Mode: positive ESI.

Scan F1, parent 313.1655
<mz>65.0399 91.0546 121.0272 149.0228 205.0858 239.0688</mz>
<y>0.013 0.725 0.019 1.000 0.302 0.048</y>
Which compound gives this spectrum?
Fragments with one fitting formula: 91.0546 C7H7+. Candidate ion formulas, none certain: C17H21N4O2+ 0.74. If right, neutral C17H20N4O2, [M+H]+. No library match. Eluted at 1.0 min.

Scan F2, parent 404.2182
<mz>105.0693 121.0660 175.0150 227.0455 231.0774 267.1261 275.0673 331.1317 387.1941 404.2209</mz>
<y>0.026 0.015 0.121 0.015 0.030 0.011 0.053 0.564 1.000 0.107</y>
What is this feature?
Reads as metal adduct ion. Confidence 0.57. Eluted at 0.8 min.

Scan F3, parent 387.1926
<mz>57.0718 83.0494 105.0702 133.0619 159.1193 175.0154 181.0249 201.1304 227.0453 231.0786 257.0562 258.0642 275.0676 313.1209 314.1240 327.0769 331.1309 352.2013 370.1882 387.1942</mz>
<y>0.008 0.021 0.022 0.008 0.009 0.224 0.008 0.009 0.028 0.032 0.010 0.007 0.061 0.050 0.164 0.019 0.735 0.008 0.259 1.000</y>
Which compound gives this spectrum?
Precursor loses C4H8 to 331.1309. Candidate ion formulas, none certain: C24H28NaO3+ 0.09. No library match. Eluted at 0.8 min.

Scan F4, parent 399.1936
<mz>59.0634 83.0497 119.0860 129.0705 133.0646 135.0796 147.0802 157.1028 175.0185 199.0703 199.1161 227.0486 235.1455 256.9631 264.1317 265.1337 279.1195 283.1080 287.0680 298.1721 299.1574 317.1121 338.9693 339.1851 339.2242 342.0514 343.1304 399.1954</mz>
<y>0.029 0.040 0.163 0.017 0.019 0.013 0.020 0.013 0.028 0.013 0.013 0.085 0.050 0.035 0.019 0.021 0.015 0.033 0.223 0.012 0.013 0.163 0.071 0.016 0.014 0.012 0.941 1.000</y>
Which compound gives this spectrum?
Precursor loses C4H8 to 343.1304. Fragments with one fitting formula: 119.0860 C9H11+. Formula: undetermined. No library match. Eluted at 1.0 min.

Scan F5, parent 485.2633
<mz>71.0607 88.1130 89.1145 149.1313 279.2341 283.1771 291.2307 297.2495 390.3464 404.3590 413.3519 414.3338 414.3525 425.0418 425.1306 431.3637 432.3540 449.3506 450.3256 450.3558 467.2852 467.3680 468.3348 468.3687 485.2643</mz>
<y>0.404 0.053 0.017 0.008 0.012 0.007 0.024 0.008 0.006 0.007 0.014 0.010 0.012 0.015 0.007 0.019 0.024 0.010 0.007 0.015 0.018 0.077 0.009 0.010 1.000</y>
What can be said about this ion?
Fragments with one fitting formula: 88.1130 C5H14N+, 71.0607 C3H7N2+. Formula: undetermined. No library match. Eluted at 0.8 min.

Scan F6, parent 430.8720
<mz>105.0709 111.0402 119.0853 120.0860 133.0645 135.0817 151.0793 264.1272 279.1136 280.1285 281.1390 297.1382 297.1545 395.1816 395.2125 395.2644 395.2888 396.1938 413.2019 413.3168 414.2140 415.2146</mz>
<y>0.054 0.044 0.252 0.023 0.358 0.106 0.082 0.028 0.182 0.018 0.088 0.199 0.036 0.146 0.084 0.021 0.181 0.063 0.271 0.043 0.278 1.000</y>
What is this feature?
Fragments with one fitting formula: 119.0853 C9H11+, 105.0709 C8H9+. Formula: undetermined. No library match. Eluted at 0.7 min.

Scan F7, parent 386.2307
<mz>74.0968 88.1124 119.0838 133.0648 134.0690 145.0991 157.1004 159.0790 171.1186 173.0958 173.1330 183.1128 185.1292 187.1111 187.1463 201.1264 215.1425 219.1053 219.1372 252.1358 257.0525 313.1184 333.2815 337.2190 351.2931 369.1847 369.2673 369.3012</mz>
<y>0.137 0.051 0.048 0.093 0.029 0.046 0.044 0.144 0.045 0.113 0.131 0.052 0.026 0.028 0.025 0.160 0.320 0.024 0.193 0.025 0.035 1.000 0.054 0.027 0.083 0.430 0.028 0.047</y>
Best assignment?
Fragments with one fitting formula: 173.1330 C13H17+, 88.1124 C5H14N+, 74.0968 C4H12N+. Formula: undetermined. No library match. Eluted at 1.1 min.

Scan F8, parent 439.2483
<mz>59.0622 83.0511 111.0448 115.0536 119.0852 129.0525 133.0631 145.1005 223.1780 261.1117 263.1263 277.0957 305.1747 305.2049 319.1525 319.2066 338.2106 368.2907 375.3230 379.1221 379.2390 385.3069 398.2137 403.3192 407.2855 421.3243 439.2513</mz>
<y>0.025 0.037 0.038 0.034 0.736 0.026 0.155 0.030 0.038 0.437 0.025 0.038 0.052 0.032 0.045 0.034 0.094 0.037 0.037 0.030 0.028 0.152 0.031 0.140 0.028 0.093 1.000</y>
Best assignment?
Fragments with one fitting formula: 119.0852 C9H11+, 111.0448 C6H7O2+. Formula: undetermined. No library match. Eluted at 1.0 min.

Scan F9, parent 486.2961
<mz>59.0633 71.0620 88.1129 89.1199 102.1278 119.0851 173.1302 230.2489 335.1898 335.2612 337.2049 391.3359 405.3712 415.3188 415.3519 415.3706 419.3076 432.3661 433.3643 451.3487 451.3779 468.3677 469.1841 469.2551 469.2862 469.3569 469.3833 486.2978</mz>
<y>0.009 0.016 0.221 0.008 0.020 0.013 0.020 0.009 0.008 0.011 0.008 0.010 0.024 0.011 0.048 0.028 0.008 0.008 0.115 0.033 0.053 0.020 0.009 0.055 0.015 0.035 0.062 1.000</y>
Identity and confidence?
Fragments with one fitting formula: 119.0851 C9H11+, 102.1278 C6H16N+, 88.1129 C5H14N+. Formula: undetermined. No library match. Eluted at 1.0 min.

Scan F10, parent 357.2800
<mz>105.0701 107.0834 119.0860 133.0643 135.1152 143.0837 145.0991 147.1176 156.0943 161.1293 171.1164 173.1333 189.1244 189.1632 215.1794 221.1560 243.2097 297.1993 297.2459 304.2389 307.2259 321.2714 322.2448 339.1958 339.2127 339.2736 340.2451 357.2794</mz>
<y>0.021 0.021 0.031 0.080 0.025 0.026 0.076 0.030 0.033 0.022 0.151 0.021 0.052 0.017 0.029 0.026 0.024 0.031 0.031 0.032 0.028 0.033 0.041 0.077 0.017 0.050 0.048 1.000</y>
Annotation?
Ion formula probably C24H37O2+. Eluted at 0.7 min.

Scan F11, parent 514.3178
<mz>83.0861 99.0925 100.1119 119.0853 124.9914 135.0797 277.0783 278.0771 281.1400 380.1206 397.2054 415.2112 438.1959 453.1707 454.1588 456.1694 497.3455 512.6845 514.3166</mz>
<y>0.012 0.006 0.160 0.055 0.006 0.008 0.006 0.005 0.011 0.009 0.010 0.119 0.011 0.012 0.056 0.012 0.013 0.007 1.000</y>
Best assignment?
Fragments with one fitting formula: 119.0853 C9H11+, 100.1119 C6H14N+, 83.0861 C6H11+. Formula: undetermined. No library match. Eluted at 0.6 min.

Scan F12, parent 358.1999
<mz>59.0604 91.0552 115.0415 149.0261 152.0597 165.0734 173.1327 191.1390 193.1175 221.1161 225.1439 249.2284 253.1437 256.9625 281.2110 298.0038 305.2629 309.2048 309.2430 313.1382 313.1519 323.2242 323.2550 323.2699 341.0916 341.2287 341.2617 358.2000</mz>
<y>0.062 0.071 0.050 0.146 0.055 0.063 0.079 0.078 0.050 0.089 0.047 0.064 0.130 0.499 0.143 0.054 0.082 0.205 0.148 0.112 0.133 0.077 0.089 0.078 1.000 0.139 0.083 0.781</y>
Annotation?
Ion formula probably C21H28NO4+. The call may need more than this one scan. Much of the strong signal is not assigned to this ion. Eluted at 1.0 min.

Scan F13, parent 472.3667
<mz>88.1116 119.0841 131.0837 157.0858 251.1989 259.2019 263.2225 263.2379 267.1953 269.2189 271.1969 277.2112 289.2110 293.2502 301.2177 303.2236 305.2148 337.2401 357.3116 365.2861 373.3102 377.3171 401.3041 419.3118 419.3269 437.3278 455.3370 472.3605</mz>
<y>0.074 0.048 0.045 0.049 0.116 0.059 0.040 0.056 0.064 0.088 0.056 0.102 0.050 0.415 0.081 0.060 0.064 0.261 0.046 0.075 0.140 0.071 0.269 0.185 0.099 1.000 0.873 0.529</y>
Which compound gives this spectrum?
Precursor loses H2O + NH3 to 437.3278. Fragments with one fitting formula: 88.1116 C5H14N+. Formula: undetermined. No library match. Eluted at 0.6 min.

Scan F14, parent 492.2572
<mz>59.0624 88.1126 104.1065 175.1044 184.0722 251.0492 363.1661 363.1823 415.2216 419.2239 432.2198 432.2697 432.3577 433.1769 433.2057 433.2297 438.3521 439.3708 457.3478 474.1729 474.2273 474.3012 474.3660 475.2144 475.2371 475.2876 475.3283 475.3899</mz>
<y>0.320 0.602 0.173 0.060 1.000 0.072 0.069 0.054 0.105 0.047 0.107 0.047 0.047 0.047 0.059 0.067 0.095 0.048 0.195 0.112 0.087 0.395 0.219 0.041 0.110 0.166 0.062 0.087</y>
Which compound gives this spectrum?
Fragments with one fitting formula: 104.1065 C5H14NO+, 88.1126 C5H14N+. Formula: undetermined. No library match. Eluted at 1.0 min.

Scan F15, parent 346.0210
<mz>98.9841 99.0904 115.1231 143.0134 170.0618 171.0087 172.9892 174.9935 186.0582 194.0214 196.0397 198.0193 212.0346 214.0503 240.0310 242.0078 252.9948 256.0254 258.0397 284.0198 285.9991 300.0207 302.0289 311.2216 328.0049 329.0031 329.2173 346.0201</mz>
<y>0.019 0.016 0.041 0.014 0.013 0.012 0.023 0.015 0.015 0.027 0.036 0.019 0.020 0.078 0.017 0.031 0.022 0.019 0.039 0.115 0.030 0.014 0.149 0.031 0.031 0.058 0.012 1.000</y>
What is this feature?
Reads as metal adduct ion. Confidence 0.65. Eluted at 0.5 min.

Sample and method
Method: positive mode
Run type: pooled QC
Data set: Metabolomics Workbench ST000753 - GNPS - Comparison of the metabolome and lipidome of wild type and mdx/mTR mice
